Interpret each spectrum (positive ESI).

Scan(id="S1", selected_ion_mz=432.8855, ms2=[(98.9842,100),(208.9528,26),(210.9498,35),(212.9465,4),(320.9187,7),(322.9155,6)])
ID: Likely inorganic or metal-containing ion. Elutes at 4737 s.

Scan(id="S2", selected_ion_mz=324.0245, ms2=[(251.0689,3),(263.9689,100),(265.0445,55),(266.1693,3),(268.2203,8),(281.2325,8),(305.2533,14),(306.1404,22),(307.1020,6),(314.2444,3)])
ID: Likely inorganic or metal-containing ion. This scan alone may not settle the call. Elutes at 4747 s.

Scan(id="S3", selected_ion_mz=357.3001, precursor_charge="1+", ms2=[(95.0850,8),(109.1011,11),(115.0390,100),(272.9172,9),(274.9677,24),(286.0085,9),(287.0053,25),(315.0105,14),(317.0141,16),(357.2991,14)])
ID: C21H41O4+; most likely C21H40O4 as [M+H]+. No structure assigned. Likely class: Fatty Acyls. Elutes at 4747 s.
Peak assignments: 95.0850 C7H11+ | 109.1011 C8H13+ | 115.0390 C5H7O3+ | 357.2991 precursor

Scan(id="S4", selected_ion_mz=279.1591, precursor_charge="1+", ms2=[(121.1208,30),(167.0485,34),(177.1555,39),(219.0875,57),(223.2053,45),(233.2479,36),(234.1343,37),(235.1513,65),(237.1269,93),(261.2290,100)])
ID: Ion formula C16H23O4+; adduct and structure open. This scan alone may not settle the call. Some main peaks are unassigned, so the spectrum may be mixed. Elutes at 4750 s.

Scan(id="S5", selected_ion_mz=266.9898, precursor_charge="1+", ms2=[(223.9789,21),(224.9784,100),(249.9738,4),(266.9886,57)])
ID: Likely inorganic or metal-containing ion. Elutes at 4757 s.

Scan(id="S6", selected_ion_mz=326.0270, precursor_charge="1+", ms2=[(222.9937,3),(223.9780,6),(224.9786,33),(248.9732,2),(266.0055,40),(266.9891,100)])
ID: Mass differences fit C2H4O2 to 266.0055. Tentative formulas, best first: C14H7F3NO5+ (90% of fragment height). Elutes at 4759 s.

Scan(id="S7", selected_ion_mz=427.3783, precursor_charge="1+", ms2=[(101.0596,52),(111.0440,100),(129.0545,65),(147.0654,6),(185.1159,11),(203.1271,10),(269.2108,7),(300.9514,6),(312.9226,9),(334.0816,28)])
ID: C26H51O4+; most likely C26H50O4 as [M+H]+. No structure assigned. Elutes at 4763 s.
Peak assignments: 101.0596 C5H9O2+ | 111.0440 C6H7O2+ | 129.0545 C6H9O3+ | 147.0654 C6H11O4+ | 203.1271 C10H19O4+ | 269.2108 C16H29O3+
Structure candidates for C26H50O4 [M+H]+, most likely first: bis(8-methylnonyl) hexanedioate, CC(C)CCCCCCCOC(=O)CCCCC(=O)OCCCCCCCC(C)C: 0.21 | didecyl hexanedioate, CCCCCCCCCCOC(=O)CCCCC(=O)OCCCCCCCCCC: 0.08 | bis(5-methyl-2-propan-2-ylhexyl) hexanedioate, CC(C)CCC(COC(=O)CCCCC(=O)OCC(CCC(C)C)C(C)C)C(C)C: 0.03 | something else: 0.68

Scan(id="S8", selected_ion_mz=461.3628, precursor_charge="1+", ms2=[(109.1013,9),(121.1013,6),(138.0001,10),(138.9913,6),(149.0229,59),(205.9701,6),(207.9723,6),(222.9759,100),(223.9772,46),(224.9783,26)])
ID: Best ion formula, uncertain: C29H49O4+. This scan alone may not settle the call. Some main peaks are unassigned, so the spectrum may be mixed. Elutes at 4777 s.

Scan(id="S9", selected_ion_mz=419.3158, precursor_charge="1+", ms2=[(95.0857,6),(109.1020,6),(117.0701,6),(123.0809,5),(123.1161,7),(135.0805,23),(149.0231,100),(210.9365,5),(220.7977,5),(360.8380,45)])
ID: C26H43O4+; most likely C26H42O4 as [M+H]+. No structure assigned. Elutes at 4793 s.
Peak assignments: 95.0857 C7H11+ | 109.1020 C8H13+ | 117.0701 C9H9+ | 123.0809 C8H11O+ | 123.1161 C9H15+ | 135.0805 C9H11O+ | 149.0231 C8H5O3+
Structure candidates for C26H42O4 [M+H]+, most likely first: Diisononyl phthalate, CC(C)CCCCCCOC(=O)c1ccccc1C(=O)OCCCCCCC(C)C: 0.30 | Dinonyl phthalate, CCCCCCCCCOC(=O)c1ccccc1C(=O)OCCCCCCCCC: 0.03 | Octyl decyl phthalate, CCCCCCCCCCOC(=O)c1ccccc1C(=O)OCCCCCCCC: 0.03 | something else: 0.64

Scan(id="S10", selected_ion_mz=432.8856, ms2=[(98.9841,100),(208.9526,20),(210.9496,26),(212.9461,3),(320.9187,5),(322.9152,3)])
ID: Likely inorganic or metal-containing ion. Elutes at 4801 s.

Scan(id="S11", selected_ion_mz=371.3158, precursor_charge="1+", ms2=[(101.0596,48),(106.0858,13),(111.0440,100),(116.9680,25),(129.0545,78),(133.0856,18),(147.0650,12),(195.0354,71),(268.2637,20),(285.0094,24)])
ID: Tentatively Di(2-ethylhexyl) adipate, CCCCC(CC)COC(=O)CCCCC(=O)OCC(CC)CCCC or a related isomer (C22H42O4, [M+H]+). Elutes at 4804 s.
Peak assignments: 101.0596 C5H9O2+ | 111.0440 C6H7O2+ | 129.0545 C6H9O3+ | 147.0650 C6H11O4+
Structure candidates for C22H42O4 [M+H]+, most likely first: Di(2-ethylhexyl) adipate, CCCCC(CC)COC(=O)CCCCC(=O)OCC(CC)CCCC: 0.38 | Dioctyl adipate, CCCCCCCCOC(=O)CCCCC(=O)OCCCCCCCC: 0.05 | something else: 0.57

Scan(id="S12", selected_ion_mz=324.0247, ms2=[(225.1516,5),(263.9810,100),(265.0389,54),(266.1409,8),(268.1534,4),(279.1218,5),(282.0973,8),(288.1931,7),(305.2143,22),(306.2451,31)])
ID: Likely inorganic or metal-containing ion. This scan alone may not settle the call. Elutes at 4811 s.

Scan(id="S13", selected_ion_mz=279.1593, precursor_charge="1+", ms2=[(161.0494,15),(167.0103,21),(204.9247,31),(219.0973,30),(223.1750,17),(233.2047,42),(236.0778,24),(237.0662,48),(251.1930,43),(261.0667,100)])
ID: Ion formula C16H23O4+; adduct and structure open. This scan alone may not settle the call. Elutes at 4812 s.

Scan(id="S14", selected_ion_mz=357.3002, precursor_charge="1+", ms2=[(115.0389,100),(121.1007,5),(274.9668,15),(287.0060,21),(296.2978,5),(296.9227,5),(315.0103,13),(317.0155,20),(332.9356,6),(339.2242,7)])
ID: C21H41O4+; most likely C21H40O4 as [M+H]+. No structure assigned. Elutes at 4812 s.
Peak assignments: 115.0389 C5H7O3+ | 121.1007 C9H13+
Structure candidates for C21H40O4 [M+H]+, most likely first: 5-hexadecoxy-5-oxopentanoic acid, CCCCCCCCCCCCCCCCOC(=O)CCCC(=O)O: 0.13 | bis(2-ethylhexyl) pentanedioate, CCCCC(CC)COC(=O)CCCC(=O)OCC(CC)CCCC: 0.07 | something else: 0.80

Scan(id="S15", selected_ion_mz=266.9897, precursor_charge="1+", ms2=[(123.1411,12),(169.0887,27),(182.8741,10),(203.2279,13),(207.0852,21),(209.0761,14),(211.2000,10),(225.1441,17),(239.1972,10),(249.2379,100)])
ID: Likely inorganic or metal-containing ion. This scan alone may not settle the call. Elutes at 4822 s.

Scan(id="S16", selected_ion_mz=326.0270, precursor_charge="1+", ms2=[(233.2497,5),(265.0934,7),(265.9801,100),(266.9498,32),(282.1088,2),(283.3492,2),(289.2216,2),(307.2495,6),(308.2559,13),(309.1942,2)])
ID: Likely inorganic or metal-containing ion. This scan alone may not settle the call. Elutes at 4823 s.

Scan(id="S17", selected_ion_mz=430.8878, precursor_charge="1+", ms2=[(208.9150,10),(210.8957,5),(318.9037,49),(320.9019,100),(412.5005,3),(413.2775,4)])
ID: Likely inorganic or metal-containing ion. This scan alone may not settle the call. Elutes at 4834 s.

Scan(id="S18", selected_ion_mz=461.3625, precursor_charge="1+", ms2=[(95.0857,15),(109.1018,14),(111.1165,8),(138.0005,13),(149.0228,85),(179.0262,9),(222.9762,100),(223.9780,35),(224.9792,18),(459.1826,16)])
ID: Low-mass fragments fit 111.1165 C8H15+, 109.1018 C8H13+, 95.0857 C7H11+. Elutes at 4840 s.

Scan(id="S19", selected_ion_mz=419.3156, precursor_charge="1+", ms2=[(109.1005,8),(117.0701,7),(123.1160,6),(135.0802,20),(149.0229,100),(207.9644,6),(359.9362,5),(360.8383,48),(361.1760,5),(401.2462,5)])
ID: C26H43O4+; most likely C26H42O4 as [M+H]+. No structure assigned. Elutes at 4857 s.
Peak assignments: 109.1005 C8H13+ | 117.0701 C9H9+ | 123.1160 C9H15+ | 135.0802 C9H11O+ | 149.0229 C8H5O3+
Structure candidates for C26H42O4 [M+H]+, most likely first: Diisononyl phthalate, CC(C)CCCCCCOC(=O)c1ccccc1C(=O)OCCCCCCC(C)C: 0.30 | Octyl decyl phthalate, CCCCCCCCCCOC(=O)c1ccccc1C(=O)OCCCCCCCC: 0.04 | something else: 0.66

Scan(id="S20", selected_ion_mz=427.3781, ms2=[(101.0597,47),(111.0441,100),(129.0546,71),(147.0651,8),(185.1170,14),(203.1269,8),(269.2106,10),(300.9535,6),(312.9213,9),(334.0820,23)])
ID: C26H51O4+; most likely C26H50O4 as [M+H]+. No structure assigned. Elutes at 4859 s.
Peak assignments: 101.0597 C5H9O2+ | 111.0441 C6H7O2+ | 129.0546 C6H9O3+ | 147.0651 C6H11O4+ | 185.1170 C10H17O3+ | 203.1269 C10H19O4+ | 269.2106 C16H29O3+
Structure candidates for C26H50O4 [M+H]+, most likely first: bis(8-methylnonyl) hexanedioate, CC(C)CCCCCCCOC(=O)CCCCC(=O)OCCCCCCCC(C)C: 0.21 | didecyl hexanedioate, CCCCCCCCCCOC(=O)CCCCC(=O)OCCCCCCCCCC: 0.08 | bis(5-methyl-2-propan-2-ylhexyl) hexanedioate, CC(C)CCC(COC(=O)CCCCC(=O)OCC(CCC(C)C)C(C)C)C(C)C: 0.03 | something else: 0.68

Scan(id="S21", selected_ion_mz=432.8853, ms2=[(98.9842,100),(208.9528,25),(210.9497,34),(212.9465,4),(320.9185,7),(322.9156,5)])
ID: Likely inorganic or metal-containing ion. Elutes at 4863 s.

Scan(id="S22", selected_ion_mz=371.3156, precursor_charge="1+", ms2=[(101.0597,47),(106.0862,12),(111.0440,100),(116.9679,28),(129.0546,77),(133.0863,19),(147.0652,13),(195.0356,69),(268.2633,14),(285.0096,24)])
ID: Tentatively Di(2-ethylhexyl) adipate, CCCCC(CC)COC(=O)CCCCC(=O)OCC(CC)CCCC or a related isomer (C22H42O4, [M+H]+). Elutes at 4868 s.
Peak assignments: 101.0597 C5H9O2+ | 111.0440 C6H7O2+ | 129.0546 C6H9O3+ | 147.0652 C6H11O4+
Structure candidates for C22H42O4 [M+H]+, most likely first: Di(2-ethylhexyl) adipate, CCCCC(CC)COC(=O)CCCCC(=O)OCC(CC)CCCC: 0.38 | Dioctyl adipate, CCCCCCCCOC(=O)CCCCC(=O)OCCCCCCCC: 0.05 | something else: 0.57

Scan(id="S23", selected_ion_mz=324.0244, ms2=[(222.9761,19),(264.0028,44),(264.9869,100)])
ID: Mass differences fit C2H4O2 to 264.0028. Tentative formulas, best first: C11H12NNaO7P+ (100% of fragment height); C6H16NO10P2+ (100% of fragment height). Elutes at 4874 s.

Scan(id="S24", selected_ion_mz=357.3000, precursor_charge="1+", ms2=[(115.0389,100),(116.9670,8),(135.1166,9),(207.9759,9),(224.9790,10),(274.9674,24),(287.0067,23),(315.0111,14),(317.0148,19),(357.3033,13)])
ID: C21H41O4+; most likely C21H40O4 as [M+H]+. No structure assigned. Likely class: Fatty Acyls. Elutes at 4875 s.
Peak assignments: 115.0389 C5H7O3+ | 135.1166 C10H15+ | 357.3033 precursor

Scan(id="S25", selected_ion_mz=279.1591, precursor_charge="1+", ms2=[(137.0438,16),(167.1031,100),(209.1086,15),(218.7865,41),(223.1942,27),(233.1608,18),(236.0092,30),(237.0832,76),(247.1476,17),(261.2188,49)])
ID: Ion formula C16H23O4+; adduct and structure open. This scan alone may not settle the call. Elutes at 4877 s.

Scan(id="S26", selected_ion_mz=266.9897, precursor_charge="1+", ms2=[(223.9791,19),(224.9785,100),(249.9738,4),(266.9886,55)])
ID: Likely inorganic or metal-containing ion. Elutes at 4885 s.

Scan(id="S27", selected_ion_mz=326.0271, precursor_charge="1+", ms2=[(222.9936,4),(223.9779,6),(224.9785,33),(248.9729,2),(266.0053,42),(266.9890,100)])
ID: Likely inorganic or metal-containing ion. This scan alone may not settle the call. Elutes at 4886 s.

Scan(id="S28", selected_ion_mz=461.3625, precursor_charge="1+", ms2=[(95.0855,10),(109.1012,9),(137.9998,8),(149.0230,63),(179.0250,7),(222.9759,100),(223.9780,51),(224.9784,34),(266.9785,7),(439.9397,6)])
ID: Low-mass fragments fit 109.1012 C8H13+, 95.0855 C7H11+. Elutes at 4905 s.

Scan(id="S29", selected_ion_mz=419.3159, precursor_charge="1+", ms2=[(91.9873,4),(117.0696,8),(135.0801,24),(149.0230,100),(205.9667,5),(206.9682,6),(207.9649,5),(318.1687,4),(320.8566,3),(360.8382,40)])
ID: C26H43O4+; most likely C26H42O4 as [M+H]+. No structure assigned. This scan alone may not settle the call. Elutes at 4921 s.
Peak assignments: 117.0696 C9H9+ | 135.0801 C9H11O+ | 149.0230 C8H5O3+
Structure candidates for C26H42O4 [M+H]+, most likely first: Diisononyl phthalate, CC(C)CCCCCCOC(=O)c1ccccc1C(=O)OCCCCCCC(C)C: 0.30 | Octyl decyl phthalate, CCCCCCCCCCOC(=O)c1ccccc1C(=O)OCCCCCCCC: 0.03 | something else: 0.67

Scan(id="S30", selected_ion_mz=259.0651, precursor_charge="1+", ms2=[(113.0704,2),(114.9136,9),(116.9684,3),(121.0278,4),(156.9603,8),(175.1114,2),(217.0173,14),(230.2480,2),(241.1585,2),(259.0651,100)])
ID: Mass differences fit C3H6 to 217.0173. Elutes at 4922 s.

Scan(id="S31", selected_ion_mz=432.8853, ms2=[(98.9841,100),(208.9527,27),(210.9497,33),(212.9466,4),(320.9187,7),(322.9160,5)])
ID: Likely inorganic or metal-containing ion. Elutes at 4927 s.

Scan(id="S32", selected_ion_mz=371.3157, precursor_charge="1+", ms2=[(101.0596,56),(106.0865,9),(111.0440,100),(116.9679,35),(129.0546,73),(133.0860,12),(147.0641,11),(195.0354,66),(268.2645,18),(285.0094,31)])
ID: Tentatively Di(2-ethylhexyl) adipate, CCCCC(CC)COC(=O)CCCCC(=O)OCC(CC)CCCC or a related isomer (C22H42O4, [M+H]+). Elutes at 4931 s.
Peak assignments: 101.0596 C5H9O2+ | 111.0440 C6H7O2+ | 129.0546 C6H9O3+ | 147.0641 C6H11O4+
Structure candidates for C22H42O4 [M+H]+, most likely first: Di(2-ethylhexyl) adipate, CCCCC(CC)COC(=O)CCCCC(=O)OCC(CC)CCCC: 0.37 | Dioctyl adipate, CCCCCCCCOC(=O)CCCCC(=O)OCCCCCCCC: 0.05 | something else: 0.58

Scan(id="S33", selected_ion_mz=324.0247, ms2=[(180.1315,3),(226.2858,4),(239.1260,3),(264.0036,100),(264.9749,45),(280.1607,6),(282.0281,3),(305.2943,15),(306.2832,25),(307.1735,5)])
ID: Likely inorganic or metal-containing ion. This scan alone may not settle the call. Elutes at 4939 s.

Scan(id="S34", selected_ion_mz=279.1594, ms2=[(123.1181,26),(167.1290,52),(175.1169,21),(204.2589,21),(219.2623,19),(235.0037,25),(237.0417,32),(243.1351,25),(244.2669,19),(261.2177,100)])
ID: Ion formula C16H23O4+; adduct and structure open. This scan alone may not settle the call. Elutes at 4940 s.

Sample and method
Organism: Homo sapiens
Instrument: LTQ Orbitrap Velos
Preparation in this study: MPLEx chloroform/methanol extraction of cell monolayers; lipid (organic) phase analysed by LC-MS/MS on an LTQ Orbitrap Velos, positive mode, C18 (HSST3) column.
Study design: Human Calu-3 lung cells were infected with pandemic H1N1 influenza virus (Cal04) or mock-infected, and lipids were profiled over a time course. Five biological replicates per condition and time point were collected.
Sample metadata: extract: MPLEx chloroform/methanol, organic phase (lipids); treatment: pandemic H1N1 influenza virus (Cal04); material: cultured lung cells, lipid extract; strain: Calu-3; method: lipidomics LC-MS/MS, positive mode, C18 column, LTQ Orbitrap Velos; time: 36 h
Data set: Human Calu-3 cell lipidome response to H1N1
